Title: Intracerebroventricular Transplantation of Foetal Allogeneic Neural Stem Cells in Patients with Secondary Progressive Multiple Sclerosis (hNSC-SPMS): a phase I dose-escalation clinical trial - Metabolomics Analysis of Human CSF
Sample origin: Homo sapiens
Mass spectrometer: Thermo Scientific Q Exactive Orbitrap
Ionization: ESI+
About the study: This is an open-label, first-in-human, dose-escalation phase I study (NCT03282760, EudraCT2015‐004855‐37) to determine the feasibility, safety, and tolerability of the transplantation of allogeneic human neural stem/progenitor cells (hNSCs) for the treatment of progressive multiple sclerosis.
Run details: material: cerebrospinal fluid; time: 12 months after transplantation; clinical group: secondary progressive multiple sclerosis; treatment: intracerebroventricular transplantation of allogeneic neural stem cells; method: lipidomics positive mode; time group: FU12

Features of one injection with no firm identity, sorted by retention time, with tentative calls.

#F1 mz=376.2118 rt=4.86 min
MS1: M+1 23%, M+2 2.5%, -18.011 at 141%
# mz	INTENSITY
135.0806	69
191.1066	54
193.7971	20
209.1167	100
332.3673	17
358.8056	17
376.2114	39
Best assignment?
The ion is C21H30NO5+. This scan alone may not settle the call.

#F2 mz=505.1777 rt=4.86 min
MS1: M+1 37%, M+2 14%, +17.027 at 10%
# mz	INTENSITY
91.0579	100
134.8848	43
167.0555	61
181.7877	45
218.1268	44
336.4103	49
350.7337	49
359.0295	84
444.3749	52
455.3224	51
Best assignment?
Likely siloxane background ion. This scan alone may not settle the call. (p = 0.93)

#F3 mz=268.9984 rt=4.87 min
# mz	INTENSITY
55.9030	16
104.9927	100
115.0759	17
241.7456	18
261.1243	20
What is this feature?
Probably not a sample metabolite as such: salt cluster ion, C6H9O6Na4+. This scan alone may not settle the call. (p = 0.95) The spectrum may be mixed.

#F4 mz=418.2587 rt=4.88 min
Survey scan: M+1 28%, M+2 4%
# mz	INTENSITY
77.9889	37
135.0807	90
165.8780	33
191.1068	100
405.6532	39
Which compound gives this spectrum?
Assigned ions: 191.1068 C12H15O2+, 135.0807 C9H11O+. Ion formula probably C24H36NO5+. (p = 0.79)

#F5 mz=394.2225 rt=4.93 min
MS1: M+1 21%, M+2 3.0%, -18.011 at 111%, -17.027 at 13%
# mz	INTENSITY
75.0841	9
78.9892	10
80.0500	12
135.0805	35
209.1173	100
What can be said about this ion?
Main product ions: 209.1173 C12H17O3+, 135.0805 C9H11O+. Likely Bisphenol A bis(2,3-dihydroxypropyl) ether, CC(C)(c1ccc(OCC(O)CO)cc1)c1ccc(OCC(O)CO)cc1 (C21H28O6, [M+NH4]+). (p = 0.89).
Chance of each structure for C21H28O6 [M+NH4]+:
Bisphenol A bis(2,3-dihydroxypropyl) ether, CC(C)(c1ccc(OCC(O)CO)cc1)c1ccc(OCC(O)CO)cc1 (0.89)
something else (0.11)

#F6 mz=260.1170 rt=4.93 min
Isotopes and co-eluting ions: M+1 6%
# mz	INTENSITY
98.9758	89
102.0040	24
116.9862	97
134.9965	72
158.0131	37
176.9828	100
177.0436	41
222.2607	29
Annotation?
Probably not a sample metabolite as such: calcium adduct ion, CaC10H22NO4+. (p = 0.93)

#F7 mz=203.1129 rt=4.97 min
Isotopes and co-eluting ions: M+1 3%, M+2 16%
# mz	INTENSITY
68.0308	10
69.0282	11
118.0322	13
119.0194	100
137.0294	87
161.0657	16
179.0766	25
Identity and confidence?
Probably not a sample metabolite as such: magnesium adduct ion, MgC8H19O4+. (p = 0.80)

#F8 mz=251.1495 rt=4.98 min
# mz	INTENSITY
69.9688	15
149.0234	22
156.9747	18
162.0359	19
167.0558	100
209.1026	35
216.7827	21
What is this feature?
Likely siloxane background ion. (p = 0.95) The spectrum may be mixed.

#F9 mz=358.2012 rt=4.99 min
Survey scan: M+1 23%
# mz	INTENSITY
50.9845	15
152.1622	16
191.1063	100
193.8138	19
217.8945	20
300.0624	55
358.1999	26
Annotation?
Ion formula probably C21H28NO4+.

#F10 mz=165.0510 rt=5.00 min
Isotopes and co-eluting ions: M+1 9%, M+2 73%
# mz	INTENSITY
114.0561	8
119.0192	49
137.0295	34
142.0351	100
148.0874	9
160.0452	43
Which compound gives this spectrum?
Probably not a sample metabolite as such: magnesium adduct ion, MgC6H9N2O2+. (p = 0.76)
